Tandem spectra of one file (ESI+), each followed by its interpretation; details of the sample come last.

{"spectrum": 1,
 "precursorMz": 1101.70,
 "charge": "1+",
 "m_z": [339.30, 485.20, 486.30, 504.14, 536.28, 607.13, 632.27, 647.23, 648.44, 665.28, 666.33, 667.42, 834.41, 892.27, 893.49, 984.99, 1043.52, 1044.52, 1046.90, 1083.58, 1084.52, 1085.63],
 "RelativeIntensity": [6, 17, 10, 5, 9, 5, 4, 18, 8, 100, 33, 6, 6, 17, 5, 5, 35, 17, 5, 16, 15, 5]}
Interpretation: Tentatively Aureobasidin A, CCC(C)C1NC(=O)C2CCCN2C(=O)C(Cc2ccccc2)N(C)C(=O)C(Cc2ccccc2)NC(=O)C(C(C)C)N(C)C(=O)C(C(C)CC)OC(=O)C(C(C)(C)O)N(C)C(=O)C(CC(C)C)NC(=O)C(C(C)C)N(C)C1=O or a related isomer (C60H92N8O11, [M+H]+). A better scan would help confirm this. Confidence 0.52. Eluted at 1375 s. Energy setting: 35.
Candidates for C60H92N8O11 [M+H]+, with the chance of each: Aureobasidin A, CCC(C)C1NC(=O)C2CCCN2C(=O)C(Cc2ccccc2)N(C)C(=O)C(Cc2ccccc2)NC(=O)C(C(C)C)N(C)C(=O)C(C(C)CC)OC(=O)C(C(C)(C)O)N(C)C(=O)C(CC(C)C)NC(=O)C(C(C)C)N(C)C1=O 52%; CCC(C)C1OC(=O)C(C(C)(C)O)N(C)C(=O)C(CC(C)C)NC(=O)C(C(C)C)N(C)C(=O)C(CC(C)C)NC(=O)C2CCCN2C(=O)C(Cc2ccccc2)N(C)C(=O)C(Cc2ccccc2)NC(=O)C(C(C)C)N(C)C1=O 3%; other 45%

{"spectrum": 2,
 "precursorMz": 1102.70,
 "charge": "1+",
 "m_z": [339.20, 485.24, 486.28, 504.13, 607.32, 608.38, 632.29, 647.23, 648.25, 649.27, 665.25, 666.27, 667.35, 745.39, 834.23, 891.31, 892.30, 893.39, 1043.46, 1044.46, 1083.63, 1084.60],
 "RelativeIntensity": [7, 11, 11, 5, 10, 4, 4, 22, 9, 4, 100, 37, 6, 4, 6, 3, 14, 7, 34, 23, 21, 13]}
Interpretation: Tentatively Aureobasidin A, CCC(C)C1NC(=O)C2CCCN2C(=O)C(Cc2ccccc2)N(C)C(=O)C(Cc2ccccc2)NC(=O)C(C(C)C)N(C)C(=O)C(C(C)CC)OC(=O)C(C(C)(C)O)N(C)C(=O)C(CC(C)C)NC(=O)C(C(C)C)N(C)C1=O or a related isomer (C60H92N8O11, [M+H]+). What was isolated is the M+1 isotope of that ion. Confidence 0.52. Eluted at 1127 s. Energy setting: 35.

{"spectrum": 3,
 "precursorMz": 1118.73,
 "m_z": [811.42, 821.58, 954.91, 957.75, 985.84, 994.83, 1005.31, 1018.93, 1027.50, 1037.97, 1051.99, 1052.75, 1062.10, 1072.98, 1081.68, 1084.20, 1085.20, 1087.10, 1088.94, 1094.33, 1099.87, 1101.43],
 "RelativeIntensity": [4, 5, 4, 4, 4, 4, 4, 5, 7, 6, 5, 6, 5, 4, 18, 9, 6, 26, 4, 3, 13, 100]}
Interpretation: Ion formula probably C60H96N9O11+. Another ion of the same compound would help confirm this. Eluted at 1300 s. Energy setting: 35.

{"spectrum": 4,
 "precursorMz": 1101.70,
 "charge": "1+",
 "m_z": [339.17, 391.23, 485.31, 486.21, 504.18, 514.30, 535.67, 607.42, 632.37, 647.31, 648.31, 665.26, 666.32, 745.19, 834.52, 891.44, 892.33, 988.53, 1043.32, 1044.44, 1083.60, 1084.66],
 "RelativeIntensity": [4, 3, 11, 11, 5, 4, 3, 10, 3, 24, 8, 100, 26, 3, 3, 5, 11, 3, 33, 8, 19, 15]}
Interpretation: Tentatively Aureobasidin A, CCC(C)C1NC(=O)C2CCCN2C(=O)C(Cc2ccccc2)N(C)C(=O)C(Cc2ccccc2)NC(=O)C(C(C)C)N(C)C(=O)C(C(C)CC)OC(=O)C(C(C)(C)O)N(C)C(=O)C(CC(C)C)NC(=O)C(C(C)C)N(C)C1=O or a related isomer (C60H92N8O11, [M+H]+). Confidence 0.56. Eluted at 1521 s. Energy setting: 35.
Candidates for C60H92N8O11 [M+H]+, with the chance of each: Aureobasidin A, CCC(C)C1NC(=O)C2CCCN2C(=O)C(Cc2ccccc2)N(C)C(=O)C(Cc2ccccc2)NC(=O)C(C(C)C)N(C)C(=O)C(C(C)CC)OC(=O)C(C(C)(C)O)N(C)C(=O)C(CC(C)C)NC(=O)C(C(C)C)N(C)C1=O 56%; other 44%

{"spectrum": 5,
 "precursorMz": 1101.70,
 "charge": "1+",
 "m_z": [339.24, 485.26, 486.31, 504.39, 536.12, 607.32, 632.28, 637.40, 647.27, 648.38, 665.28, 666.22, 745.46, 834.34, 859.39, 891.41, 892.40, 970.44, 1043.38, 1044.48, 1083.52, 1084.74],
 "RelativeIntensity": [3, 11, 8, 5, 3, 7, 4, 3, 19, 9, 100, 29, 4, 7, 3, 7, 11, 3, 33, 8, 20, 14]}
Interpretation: Tentatively Aureobasidin A, CCC(C)C1NC(=O)C2CCCN2C(=O)C(Cc2ccccc2)N(C)C(=O)C(Cc2ccccc2)NC(=O)C(C(C)C)N(C)C(=O)C(C(C)CC)OC(=O)C(C(C)(C)O)N(C)C(=O)C(CC(C)C)NC(=O)C(C(C)C)N(C)C1=O or a related isomer (C60H92N8O11, [M+H]+). Confidence 0.56. Eluted at 1184 s. Energy setting: 35.
Candidates for C60H92N8O11 [M+H]+, with the chance of each: Aureobasidin A, CCC(C)C1NC(=O)C2CCCN2C(=O)C(Cc2ccccc2)N(C)C(=O)C(Cc2ccccc2)NC(=O)C(C(C)C)N(C)C(=O)C(C(C)CC)OC(=O)C(C(C)(C)O)N(C)C(=O)C(CC(C)C)NC(=O)C(C(C)C)N(C)C1=O 56%; other 44%

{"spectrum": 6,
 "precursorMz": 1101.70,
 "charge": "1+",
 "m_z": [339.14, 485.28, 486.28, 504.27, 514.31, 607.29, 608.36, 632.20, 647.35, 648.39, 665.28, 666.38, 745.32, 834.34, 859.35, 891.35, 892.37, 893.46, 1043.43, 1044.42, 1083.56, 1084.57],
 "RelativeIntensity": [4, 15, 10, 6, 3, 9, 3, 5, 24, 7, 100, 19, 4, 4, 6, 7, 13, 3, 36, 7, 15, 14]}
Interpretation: Tentatively Aureobasidin A, CCC(C)C1NC(=O)C2CCCN2C(=O)C(Cc2ccccc2)N(C)C(=O)C(Cc2ccccc2)NC(=O)C(C(C)C)N(C)C(=O)C(C(C)CC)OC(=O)C(C(C)(C)O)N(C)C(=O)C(CC(C)C)NC(=O)C(C(C)C)N(C)C1=O or a related isomer (C60H92N8O11, [M+H]+). A better scan would help confirm this. Confidence 0.52. Eluted at 979 s. Energy setting: 35.
Candidates for C60H92N8O11 [M+H]+, with the chance of each: Aureobasidin A, CCC(C)C1NC(=O)C2CCCN2C(=O)C(Cc2ccccc2)N(C)C(=O)C(Cc2ccccc2)NC(=O)C(C(C)C)N(C)C(=O)C(C(C)CC)OC(=O)C(C(C)(C)O)N(C)C(=O)C(CC(C)C)NC(=O)C(C(C)C)N(C)C1=O 52%; CCC(C)C1OC(=O)C(C(C)(C)O)N(C)C(=O)C(CC(C)C)NC(=O)C(C(C)C)N(C)C(=O)C(CC(C)C)NC(=O)C2CCCN2C(=O)C(Cc2ccccc2)N(C)C(=O)C(Cc2ccccc2)NC(=O)C(C(C)C)N(C)C1=O 4%; other 44%

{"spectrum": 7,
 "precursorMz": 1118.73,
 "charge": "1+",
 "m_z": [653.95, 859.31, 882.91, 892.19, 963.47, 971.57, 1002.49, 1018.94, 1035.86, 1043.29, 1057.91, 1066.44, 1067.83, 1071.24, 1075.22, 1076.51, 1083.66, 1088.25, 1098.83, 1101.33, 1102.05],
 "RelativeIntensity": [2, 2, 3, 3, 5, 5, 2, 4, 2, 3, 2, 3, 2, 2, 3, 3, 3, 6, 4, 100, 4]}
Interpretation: Ion formula probably C60H96N9O11+. Another ion of the same compound would help confirm this. Eluted at 861 s. Energy setting: 35.

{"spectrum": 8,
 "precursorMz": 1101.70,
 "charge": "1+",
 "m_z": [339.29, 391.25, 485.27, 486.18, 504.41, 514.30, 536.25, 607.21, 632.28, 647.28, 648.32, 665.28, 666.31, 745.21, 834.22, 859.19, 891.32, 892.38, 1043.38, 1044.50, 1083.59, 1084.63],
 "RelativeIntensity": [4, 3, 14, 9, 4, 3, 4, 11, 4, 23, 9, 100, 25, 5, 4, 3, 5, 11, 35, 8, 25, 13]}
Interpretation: Tentatively Aureobasidin A, CCC(C)C1NC(=O)C2CCCN2C(=O)C(Cc2ccccc2)N(C)C(=O)C(Cc2ccccc2)NC(=O)C(C(C)C)N(C)C(=O)C(C(C)CC)OC(=O)C(C(C)(C)O)N(C)C(=O)C(CC(C)C)NC(=O)C(C(C)C)N(C)C1=O or a related isomer (C60H92N8O11, [M+H]+). A better scan would help confirm this. Confidence 0.52. Eluted at 1095 s. Energy setting: 35.
Candidates for C60H92N8O11 [M+H]+, with the chance of each: Aureobasidin A, CCC(C)C1NC(=O)C2CCCN2C(=O)C(Cc2ccccc2)N(C)C(=O)C(Cc2ccccc2)NC(=O)C(C(C)C)N(C)C(=O)C(C(C)CC)OC(=O)C(C(C)(C)O)N(C)C(=O)C(CC(C)C)NC(=O)C(C(C)C)N(C)C1=O 52%; other 48%

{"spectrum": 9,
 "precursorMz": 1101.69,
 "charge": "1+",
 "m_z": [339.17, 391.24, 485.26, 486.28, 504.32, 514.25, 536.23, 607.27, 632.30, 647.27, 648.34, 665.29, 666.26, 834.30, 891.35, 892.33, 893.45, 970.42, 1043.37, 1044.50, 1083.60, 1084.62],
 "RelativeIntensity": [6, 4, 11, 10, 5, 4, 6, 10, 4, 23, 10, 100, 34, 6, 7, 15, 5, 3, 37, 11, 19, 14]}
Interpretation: Tentatively Aureobasidin A, CCC(C)C1NC(=O)C2CCCN2C(=O)C(Cc2ccccc2)N(C)C(=O)C(Cc2ccccc2)NC(=O)C(C(C)C)N(C)C(=O)C(C(C)CC)OC(=O)C(C(C)(C)O)N(C)C(=O)C(CC(C)C)NC(=O)C(C(C)C)N(C)C1=O or a related isomer (C60H92N8O11, [M+H]+). A better scan would help confirm this. Confidence 0.52. Eluted at 1051 s. Energy setting: 35.
Candidates for C60H92N8O11 [M+H]+, with the chance of each: Aureobasidin A, CCC(C)C1NC(=O)C2CCCN2C(=O)C(Cc2ccccc2)N(C)C(=O)C(Cc2ccccc2)NC(=O)C(C(C)C)N(C)C(=O)C(C(C)CC)OC(=O)C(C(C)(C)O)N(C)C(=O)C(CC(C)C)NC(=O)C(C(C)C)N(C)C1=O 52%; CCC(C)C1OC(=O)C(C(C)(C)O)N(C)C(=O)C(CC(C)C)NC(=O)C(C(C)C)N(C)C(=O)C(CC(C)C)NC(=O)C2CCCN2C(=O)C(Cc2ccccc2)N(C)C(=O)C(Cc2ccccc2)NC(=O)C(C(C)C)N(C)C1=O 4%; other 44%

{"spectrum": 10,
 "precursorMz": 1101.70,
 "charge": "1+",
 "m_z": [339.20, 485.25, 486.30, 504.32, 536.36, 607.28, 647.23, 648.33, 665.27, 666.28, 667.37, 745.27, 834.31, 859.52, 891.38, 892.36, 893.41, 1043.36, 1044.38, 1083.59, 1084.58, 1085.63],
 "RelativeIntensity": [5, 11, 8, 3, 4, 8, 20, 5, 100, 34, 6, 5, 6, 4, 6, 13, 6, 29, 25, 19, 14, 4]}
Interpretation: Tentatively Aureobasidin A, CCC(C)C1NC(=O)C2CCCN2C(=O)C(Cc2ccccc2)N(C)C(=O)C(Cc2ccccc2)NC(=O)C(C(C)C)N(C)C(=O)C(C(C)CC)OC(=O)C(C(C)(C)O)N(C)C(=O)C(CC(C)C)NC(=O)C(C(C)C)N(C)C1=O or a related isomer (C60H92N8O11, [M+H]+). Confidence 0.56. Eluted at 875 s. Energy setting: 35.
Candidates for C60H92N8O11 [M+H]+, with the chance of each: Aureobasidin A, CCC(C)C1NC(=O)C2CCCN2C(=O)C(Cc2ccccc2)N(C)C(=O)C(Cc2ccccc2)NC(=O)C(C(C)C)N(C)C(=O)C(C(C)CC)OC(=O)C(C(C)(C)O)N(C)C(=O)C(CC(C)C)NC(=O)C(C(C)C)N(C)C1=O 56%; other 44%

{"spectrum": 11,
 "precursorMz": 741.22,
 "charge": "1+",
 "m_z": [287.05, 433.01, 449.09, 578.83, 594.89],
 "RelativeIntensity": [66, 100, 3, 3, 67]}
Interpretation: Ion formula probably C33H41O19+. A better scan would help confirm this. Confidence 0.72. Eluted at 1430 s. Energy setting: 35.

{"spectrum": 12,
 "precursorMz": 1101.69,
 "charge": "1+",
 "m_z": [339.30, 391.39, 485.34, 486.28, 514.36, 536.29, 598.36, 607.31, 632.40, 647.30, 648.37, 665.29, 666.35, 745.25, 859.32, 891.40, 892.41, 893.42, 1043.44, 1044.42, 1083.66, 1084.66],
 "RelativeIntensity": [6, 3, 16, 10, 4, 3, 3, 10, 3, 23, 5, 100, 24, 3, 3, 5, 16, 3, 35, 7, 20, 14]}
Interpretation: Tentatively Aureobasidin A, CCC(C)C1NC(=O)C2CCCN2C(=O)C(Cc2ccccc2)N(C)C(=O)C(Cc2ccccc2)NC(=O)C(C(C)C)N(C)C(=O)C(C(C)CC)OC(=O)C(C(C)(C)O)N(C)C(=O)C(CC(C)C)NC(=O)C(C(C)C)N(C)C1=O or a related isomer (C60H92N8O11, [M+H]+). A better scan would help confirm this. Confidence 0.52. Eluted at 819 s. Energy setting: 35.
Candidates for C60H92N8O11 [M+H]+, with the chance of each: Aureobasidin A, CCC(C)C1NC(=O)C2CCCN2C(=O)C(Cc2ccccc2)N(C)C(=O)C(Cc2ccccc2)NC(=O)C(C(C)C)N(C)C(=O)C(C(C)CC)OC(=O)C(C(C)(C)O)N(C)C(=O)C(CC(C)C)NC(=O)C(C(C)C)N(C)C1=O 52%; CCC(C)C1OC(=O)C(C(C)(C)O)N(C)C(=O)C(CC(C)C)NC(=O)C(C(C)C)N(C)C(=O)C(CC(C)C)NC(=O)C2CCCN2C(=O)C(Cc2ccccc2)N(C)C(=O)C(Cc2ccccc2)NC(=O)C(C(C)C)N(C)C1=O 4%; other 44%

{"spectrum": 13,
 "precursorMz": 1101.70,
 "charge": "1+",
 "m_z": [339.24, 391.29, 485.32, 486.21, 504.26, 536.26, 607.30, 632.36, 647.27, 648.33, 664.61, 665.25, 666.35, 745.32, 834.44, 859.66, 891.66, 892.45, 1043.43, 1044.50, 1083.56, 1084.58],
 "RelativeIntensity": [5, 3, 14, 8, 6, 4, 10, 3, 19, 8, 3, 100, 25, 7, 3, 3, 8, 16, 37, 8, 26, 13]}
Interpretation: Tentatively Aureobasidin A, CCC(C)C1NC(=O)C2CCCN2C(=O)C(Cc2ccccc2)N(C)C(=O)C(Cc2ccccc2)NC(=O)C(C(C)C)N(C)C(=O)C(C(C)CC)OC(=O)C(C(C)(C)O)N(C)C(=O)C(CC(C)C)NC(=O)C(C(C)C)N(C)C1=O or a related isomer (C60H92N8O11, [M+H]+). Confidence 0.56. Eluted at 1543 s. Energy setting: 35.
Candidates for C60H92N8O11 [M+H]+, with the chance of each: Aureobasidin A, CCC(C)C1NC(=O)C2CCCN2C(=O)C(Cc2ccccc2)N(C)C(=O)C(Cc2ccccc2)NC(=O)C(C(C)C)N(C)C(=O)C(C(C)CC)OC(=O)C(C(C)(C)O)N(C)C(=O)C(CC(C)C)NC(=O)C(C(C)C)N(C)C1=O 56%; other 44%

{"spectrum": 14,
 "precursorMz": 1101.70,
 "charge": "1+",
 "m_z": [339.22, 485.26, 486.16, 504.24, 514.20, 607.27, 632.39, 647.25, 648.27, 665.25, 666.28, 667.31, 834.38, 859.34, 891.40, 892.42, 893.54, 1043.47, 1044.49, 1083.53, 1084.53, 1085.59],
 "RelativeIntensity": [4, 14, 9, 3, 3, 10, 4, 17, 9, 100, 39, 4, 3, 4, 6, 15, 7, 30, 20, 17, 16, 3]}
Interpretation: Tentatively Aureobasidin A, CCC(C)C1NC(=O)C2CCCN2C(=O)C(Cc2ccccc2)N(C)C(=O)C(Cc2ccccc2)NC(=O)C(C(C)C)N(C)C(=O)C(C(C)CC)OC(=O)C(C(C)(C)O)N(C)C(=O)C(CC(C)C)NC(=O)C(C(C)C)N(C)C1=O or a related isomer (C60H92N8O11, [M+H]+). A better scan would help confirm this. Confidence 0.52. Eluted at 1441 s. Energy setting: 35.
Candidates for C60H92N8O11 [M+H]+, with the chance of each: Aureobasidin A, CCC(C)C1NC(=O)C2CCCN2C(=O)C(Cc2ccccc2)N(C)C(=O)C(Cc2ccccc2)NC(=O)C(C(C)C)N(C)C(=O)C(C(C)CC)OC(=O)C(C(C)(C)O)N(C)C(=O)C(CC(C)C)NC(=O)C(C(C)C)N(C)C1=O 52%; other 48%

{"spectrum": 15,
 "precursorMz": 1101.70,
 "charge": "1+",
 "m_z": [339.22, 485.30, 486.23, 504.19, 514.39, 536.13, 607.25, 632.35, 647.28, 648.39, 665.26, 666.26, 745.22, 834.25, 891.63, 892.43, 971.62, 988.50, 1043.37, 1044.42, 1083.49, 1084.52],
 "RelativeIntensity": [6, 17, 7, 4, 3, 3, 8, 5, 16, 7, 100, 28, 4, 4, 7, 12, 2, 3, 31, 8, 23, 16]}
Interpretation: Tentatively Aureobasidin A, CCC(C)C1NC(=O)C2CCCN2C(=O)C(Cc2ccccc2)N(C)C(=O)C(Cc2ccccc2)NC(=O)C(C(C)C)N(C)C(=O)C(C(C)CC)OC(=O)C(C(C)(C)O)N(C)C(=O)C(CC(C)C)NC(=O)C(C(C)C)N(C)C1=O or a related isomer (C60H92N8O11, [M+H]+). Confidence 0.56. Eluted at 1272 s. Energy setting: 35.
Candidates for C60H92N8O11 [M+H]+, with the chance of each: Aureobasidin A, CCC(C)C1NC(=O)C2CCCN2C(=O)C(Cc2ccccc2)N(C)C(=O)C(Cc2ccccc2)NC(=O)C(C(C)C)N(C)C(=O)C(C(C)CC)OC(=O)C(C(C)(C)O)N(C)C(=O)C(CC(C)C)NC(=O)C(C(C)C)N(C)C1=O 56%; other 44%

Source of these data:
Listed for the study as a whole: Arabidopsis thaliana, blank sample
MS platform: LTQ-FT (Thermo Fisher Scientific)
Sample metadata: genotype: wild-type; tissue: leaf; ecotype: Col-0; organism: Arabidopsis thaliana
Dataset: Arabidopsis thaliana leaf metabolite analysis
